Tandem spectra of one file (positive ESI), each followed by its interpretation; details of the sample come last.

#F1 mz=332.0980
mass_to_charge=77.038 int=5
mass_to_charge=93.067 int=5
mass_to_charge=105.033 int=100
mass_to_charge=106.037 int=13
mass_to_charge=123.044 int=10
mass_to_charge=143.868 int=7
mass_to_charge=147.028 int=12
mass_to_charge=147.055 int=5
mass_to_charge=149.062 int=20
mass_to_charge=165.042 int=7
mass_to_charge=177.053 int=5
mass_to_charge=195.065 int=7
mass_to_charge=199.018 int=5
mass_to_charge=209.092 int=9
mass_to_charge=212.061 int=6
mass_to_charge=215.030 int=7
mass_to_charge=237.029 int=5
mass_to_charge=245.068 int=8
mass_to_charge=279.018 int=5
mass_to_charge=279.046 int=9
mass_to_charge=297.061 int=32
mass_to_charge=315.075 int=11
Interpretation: Best ion formula, uncertain: C13H18NO9+. This scan alone may not settle the call. RT = 1.7 min.
Peak formulas, by exact mass: 77.038 = C6H5+; 105.033 = C7H5O+; 123.044 = C7H7O2+; 147.028 = C5H7O5+; 195.065 = C10H11O4+; 297.061 = C13H13O8+ loss of H2O + NH3

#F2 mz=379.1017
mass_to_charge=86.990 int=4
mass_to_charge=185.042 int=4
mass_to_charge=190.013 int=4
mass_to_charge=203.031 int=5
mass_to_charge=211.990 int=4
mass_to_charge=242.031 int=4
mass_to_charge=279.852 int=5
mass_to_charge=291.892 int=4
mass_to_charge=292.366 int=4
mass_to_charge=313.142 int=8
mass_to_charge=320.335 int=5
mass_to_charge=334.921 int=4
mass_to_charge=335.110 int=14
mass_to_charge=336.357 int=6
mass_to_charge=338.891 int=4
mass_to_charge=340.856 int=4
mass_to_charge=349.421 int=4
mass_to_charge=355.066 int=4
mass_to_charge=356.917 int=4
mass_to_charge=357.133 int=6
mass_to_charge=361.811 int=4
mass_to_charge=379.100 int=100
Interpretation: Best ion formula, uncertain: C16H20NaO9+. Another ion of the same compound would help confirm this. RT = 2.3 min

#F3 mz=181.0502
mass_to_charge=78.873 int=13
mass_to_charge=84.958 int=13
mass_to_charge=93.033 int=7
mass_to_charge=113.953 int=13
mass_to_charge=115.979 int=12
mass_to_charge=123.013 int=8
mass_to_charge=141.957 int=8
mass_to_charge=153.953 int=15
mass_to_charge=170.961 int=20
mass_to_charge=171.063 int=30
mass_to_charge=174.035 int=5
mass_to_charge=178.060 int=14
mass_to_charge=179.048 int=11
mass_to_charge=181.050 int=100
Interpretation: Best ion formula, uncertain: C9H9O4+. This scan alone may not settle the call. Some main peaks are unassigned, so the spectrum may be mixed. RT = 2.4 min

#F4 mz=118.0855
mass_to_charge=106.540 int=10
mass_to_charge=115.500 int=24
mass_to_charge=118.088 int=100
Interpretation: Best ion formula, uncertain: C5H12NO2+. This scan alone may not settle the call. RT = 2.5 min

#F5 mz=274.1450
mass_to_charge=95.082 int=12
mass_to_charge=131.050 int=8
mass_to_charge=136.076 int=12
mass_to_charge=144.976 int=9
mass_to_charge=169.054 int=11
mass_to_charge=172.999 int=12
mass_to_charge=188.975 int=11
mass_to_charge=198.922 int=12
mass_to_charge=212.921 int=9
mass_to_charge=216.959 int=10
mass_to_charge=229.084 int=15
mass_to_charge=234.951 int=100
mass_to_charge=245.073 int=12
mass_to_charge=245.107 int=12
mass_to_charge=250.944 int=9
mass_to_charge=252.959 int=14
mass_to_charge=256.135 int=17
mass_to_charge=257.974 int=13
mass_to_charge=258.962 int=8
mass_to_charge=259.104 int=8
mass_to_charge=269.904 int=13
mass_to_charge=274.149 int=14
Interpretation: Ion formula C16H20NO3+; adduct and structure open. This scan alone may not settle the call. Some main peaks are unassigned, so the spectrum may be mixed. RT = 3.1 min

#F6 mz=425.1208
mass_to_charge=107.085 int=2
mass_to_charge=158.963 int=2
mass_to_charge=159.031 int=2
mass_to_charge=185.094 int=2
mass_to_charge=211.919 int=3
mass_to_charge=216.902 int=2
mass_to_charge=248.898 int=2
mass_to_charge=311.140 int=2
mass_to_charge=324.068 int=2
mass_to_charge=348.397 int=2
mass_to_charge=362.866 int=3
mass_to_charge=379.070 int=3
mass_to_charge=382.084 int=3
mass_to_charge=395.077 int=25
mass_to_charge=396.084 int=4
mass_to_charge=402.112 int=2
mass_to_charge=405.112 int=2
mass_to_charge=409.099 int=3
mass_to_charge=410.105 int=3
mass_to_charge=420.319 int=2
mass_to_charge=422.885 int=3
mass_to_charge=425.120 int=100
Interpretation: Best ion formula, uncertain: C21H22NaO8+. RT = 5.3 min

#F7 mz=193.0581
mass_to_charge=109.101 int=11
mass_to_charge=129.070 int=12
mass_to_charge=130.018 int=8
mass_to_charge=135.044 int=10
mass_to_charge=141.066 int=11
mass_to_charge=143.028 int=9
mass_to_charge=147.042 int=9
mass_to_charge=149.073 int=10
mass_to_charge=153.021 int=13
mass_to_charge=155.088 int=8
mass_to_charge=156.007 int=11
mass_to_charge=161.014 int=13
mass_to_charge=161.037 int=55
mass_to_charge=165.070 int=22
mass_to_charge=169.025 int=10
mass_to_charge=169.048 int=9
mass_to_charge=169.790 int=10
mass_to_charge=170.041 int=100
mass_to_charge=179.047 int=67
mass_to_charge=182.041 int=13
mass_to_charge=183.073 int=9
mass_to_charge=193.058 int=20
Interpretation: Not annotated. RT = 5.5 min

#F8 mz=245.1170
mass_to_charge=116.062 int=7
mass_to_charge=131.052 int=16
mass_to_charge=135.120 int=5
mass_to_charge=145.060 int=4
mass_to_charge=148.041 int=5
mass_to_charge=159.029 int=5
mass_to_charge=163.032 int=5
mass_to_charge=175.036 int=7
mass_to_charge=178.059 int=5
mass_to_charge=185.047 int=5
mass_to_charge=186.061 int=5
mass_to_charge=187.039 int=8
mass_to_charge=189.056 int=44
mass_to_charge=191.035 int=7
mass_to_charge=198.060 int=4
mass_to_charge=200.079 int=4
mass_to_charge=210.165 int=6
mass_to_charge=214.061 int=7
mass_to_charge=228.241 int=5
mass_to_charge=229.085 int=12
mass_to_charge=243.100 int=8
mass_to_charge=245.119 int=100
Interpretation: C15H17O3+; most likely C15H16O3 as [M+H]+. No structure assigned. RT = 5.5 min

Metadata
Sample origin: Citrus sinensis
MS platform: maXis 4G
Preparation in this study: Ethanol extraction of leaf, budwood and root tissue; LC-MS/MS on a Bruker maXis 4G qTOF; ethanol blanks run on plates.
Sample metadata: disease rating: 2; genotype: rootstock Sour Orange; strain: Parson Brown scion; material: Budwood; extract: ethanol; setting: orchard grove; health: Survivor
Dataset: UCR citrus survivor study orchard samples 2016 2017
